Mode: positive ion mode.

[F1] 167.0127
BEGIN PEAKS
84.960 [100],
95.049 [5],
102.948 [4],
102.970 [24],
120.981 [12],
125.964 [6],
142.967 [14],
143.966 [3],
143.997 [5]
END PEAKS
Reads as inorganic or metal-containing ion. Retention 336 s.

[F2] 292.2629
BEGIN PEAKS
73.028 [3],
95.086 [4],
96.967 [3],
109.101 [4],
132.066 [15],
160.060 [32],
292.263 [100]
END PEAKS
By mass alone: 109.101 C8H13+, 95.086 C7H11+. Retention 340 s.

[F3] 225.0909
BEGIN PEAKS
84.960 [5],
91.054 [5] C7H7+,
105.033 [41] C7H5O+,
157.146 [3],
165.069 [41] C13H9+,
197.096 [100] C14H13O+,
198.099 [7],
225.091 [19] precursor
END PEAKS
Tentatively methyl 2-hydroxy-2,2-diphenylacetate, COC(=O)C(O)(c1ccccc1)c1ccccc1 (C15H14O3, [M+H-H2O]+). Retention 337 s.
Candidates for C15H14O3 [M+H-H2O]+, with the chance of each: methyl 2-hydroxy-2,2-diphenylacetate, COC(=O)C(O)(c1ccccc1)c1ccccc1 (0.68); not listed (0.32)

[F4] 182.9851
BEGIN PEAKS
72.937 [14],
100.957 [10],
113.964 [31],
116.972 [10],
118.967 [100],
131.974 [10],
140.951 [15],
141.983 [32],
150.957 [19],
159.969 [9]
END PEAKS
Reads as inorganic or metal-containing ion. Retention 339 s.

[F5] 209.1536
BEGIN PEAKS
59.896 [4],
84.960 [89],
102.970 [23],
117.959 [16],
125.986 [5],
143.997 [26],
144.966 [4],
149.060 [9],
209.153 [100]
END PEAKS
Tentative composition C13H21O2+. A better scan would help confirm this. Some main peaks are unassigned, so the spectrum may be mixed. Retention 341 s.

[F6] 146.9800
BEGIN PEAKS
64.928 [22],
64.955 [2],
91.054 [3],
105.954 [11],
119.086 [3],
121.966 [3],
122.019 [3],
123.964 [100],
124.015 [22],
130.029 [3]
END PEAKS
Reads as inorganic or metal-containing ion. A better scan would help confirm this. Retention 338 s.

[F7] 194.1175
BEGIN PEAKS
58.066 [20] C3H8N+,
70.942 [4],
71.952 [34],
111.968 [19],
112.967 [3],
112.978 [9],
129.979 [11],
130.989 [13],
135.044 [69] C8H7O2+,
194.117 [100] precursor
END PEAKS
Likely formula C11H16NO2 ([M]+, ion C11H16NO2+). Retention 342 s.
Candidates for C11H16NO2 [M]+, with the chance of each: (4-carboxyphenyl)methyl-trimethylazanium, C[N+](C)(C)Cc1ccc(C(=O)O)cc1 (0.48); (3-carboxyphenyl)methyl-trimethylazanium, C[N+](C)(C)Cc1cccc(C(=O)O)c1 (0.03); not listed (0.49)

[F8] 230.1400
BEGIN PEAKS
58.065 [6] C3H8N+,
84.960 [5],
90.930 [3],
148.087 [17] C8H10N3+,
230.140 [100] precursor
END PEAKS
Likely formula C12H15N5 ([M+H]+, ion C12H16N5+). Retention 337 s.

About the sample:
Organism or sample type: Homo sapiens
Instrument: Q Exactive
This injection: extract: methanol-water (4:1); material: blood plasma; method: C18 positive mode Q Exactive; time: Visit1; clinical group: sleep deprivation; sampling clock time: 23:15
Title: ONR Primary - Human-Plasma
